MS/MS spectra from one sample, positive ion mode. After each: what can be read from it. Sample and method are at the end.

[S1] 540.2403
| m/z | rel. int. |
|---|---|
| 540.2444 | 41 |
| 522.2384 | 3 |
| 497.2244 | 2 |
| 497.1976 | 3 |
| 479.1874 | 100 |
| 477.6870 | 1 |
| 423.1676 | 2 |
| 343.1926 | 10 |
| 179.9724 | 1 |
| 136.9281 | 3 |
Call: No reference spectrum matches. Formula candidates: C30H38NO6S+ (score 0.12, explains 80%). tR 94 s.

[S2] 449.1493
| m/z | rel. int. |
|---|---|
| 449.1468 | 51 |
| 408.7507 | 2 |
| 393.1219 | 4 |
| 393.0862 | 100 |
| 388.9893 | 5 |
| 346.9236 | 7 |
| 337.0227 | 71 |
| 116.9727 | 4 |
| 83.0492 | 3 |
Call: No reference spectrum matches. Formula candidates: C20H25N4O6S+ (score 0.11, explains 73%). Mass differences fit C4H8 to 393.0862. tR 95 s.

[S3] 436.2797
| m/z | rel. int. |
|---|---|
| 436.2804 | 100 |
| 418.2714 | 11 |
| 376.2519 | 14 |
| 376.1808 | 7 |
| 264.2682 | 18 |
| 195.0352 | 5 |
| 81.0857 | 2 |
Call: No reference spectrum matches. Formula candidates: C23H38N3O5+ (score 0.67, explains 65%). If right, neutral C23H37N3O5, [M+H]+. Under C23H38N3O5+: fragments: 418.2714 C23H36N3O4+, 376.2519 C22H34NO4+, 264.2682 C18H34N+. Mass differences fit H2O to 418.2714. tR 106 s.

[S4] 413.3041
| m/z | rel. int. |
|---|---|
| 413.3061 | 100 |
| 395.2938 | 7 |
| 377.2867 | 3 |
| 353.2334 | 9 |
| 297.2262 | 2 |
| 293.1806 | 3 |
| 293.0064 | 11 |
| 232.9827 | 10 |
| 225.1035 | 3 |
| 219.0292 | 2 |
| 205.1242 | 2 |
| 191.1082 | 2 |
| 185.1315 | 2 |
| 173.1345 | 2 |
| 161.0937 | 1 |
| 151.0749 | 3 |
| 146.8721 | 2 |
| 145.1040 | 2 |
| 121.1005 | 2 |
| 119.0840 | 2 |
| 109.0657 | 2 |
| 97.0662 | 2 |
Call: Ion formula probably C27H41O3+. tR 136 s.

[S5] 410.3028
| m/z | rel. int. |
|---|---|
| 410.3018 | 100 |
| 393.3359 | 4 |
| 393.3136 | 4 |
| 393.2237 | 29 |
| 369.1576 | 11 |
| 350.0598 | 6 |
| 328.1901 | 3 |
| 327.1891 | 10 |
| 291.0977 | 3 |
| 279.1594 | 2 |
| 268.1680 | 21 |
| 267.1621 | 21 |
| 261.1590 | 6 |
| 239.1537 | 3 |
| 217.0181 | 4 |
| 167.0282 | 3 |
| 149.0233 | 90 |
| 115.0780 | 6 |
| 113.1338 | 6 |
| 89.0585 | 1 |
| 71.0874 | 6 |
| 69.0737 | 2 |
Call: Ion formula C22H45KNO3+; adduct and structure open. This ion alone may not settle the call. tR 95 s.

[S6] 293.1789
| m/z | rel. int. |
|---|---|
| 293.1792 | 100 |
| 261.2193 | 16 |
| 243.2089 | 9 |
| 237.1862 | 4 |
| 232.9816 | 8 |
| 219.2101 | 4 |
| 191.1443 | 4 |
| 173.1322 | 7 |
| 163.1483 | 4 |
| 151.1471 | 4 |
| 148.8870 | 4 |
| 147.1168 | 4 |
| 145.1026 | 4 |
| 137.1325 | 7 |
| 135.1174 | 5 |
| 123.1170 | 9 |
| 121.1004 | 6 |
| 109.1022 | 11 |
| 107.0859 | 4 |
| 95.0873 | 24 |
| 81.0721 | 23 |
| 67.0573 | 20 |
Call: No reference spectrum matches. No formula scored well. Low-mass fragments fit 163.1483 C12H19+, 147.1168 C11H15+, 145.1026 C11H13+, 137.1325 C10H17+, 135.1174 C10H15+, 123.1170 C9H15+, 109.1022 C8H13+, 107.0859 C8H11+. tR 113 s.

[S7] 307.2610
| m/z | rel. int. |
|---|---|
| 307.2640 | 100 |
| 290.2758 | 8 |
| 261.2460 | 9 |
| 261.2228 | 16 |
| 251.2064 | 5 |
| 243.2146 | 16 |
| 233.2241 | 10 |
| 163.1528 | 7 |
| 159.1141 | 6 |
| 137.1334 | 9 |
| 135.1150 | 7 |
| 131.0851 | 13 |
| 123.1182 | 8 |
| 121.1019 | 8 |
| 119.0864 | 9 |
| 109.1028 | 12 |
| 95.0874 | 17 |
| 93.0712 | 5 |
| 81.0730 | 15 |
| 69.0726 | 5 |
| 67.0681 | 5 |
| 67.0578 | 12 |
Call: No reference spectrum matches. No formula scored well. Low-mass fragments fit 93.0712 C7H9+. tR 135 s.

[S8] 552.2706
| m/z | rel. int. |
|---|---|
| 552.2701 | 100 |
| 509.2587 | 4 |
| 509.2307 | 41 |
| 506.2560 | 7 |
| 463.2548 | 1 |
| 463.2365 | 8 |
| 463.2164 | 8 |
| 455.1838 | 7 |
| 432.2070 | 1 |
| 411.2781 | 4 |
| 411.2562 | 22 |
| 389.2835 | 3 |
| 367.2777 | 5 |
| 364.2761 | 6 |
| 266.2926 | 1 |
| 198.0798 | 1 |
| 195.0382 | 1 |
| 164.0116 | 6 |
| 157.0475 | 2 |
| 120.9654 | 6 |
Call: Ion formula probably C26H44NNaO8P+. tR 96 s.
Annotated peaks: 552.2701 = C26H44NNaO8P+ (precursor); 509.2307 = C24H39NaO8P+ (C2H5N lost); 411.2562 = C22H38NO4P+•; 389.2835 = C21H42O4P+; 157.0475 = C5H10NaO4+

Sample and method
Species named by the depositors: Homo sapiens/Rattus norvegicus
Study design: Plasma from obese breast cancer survivors in a clinical weight loss study (low carbohydrate or low fat diet) was profiled by LC-MS, alongside rat plasma and mammary fat pad tissue from a parallel weight loss model.
This injection: method: QTOF positive mode
Project: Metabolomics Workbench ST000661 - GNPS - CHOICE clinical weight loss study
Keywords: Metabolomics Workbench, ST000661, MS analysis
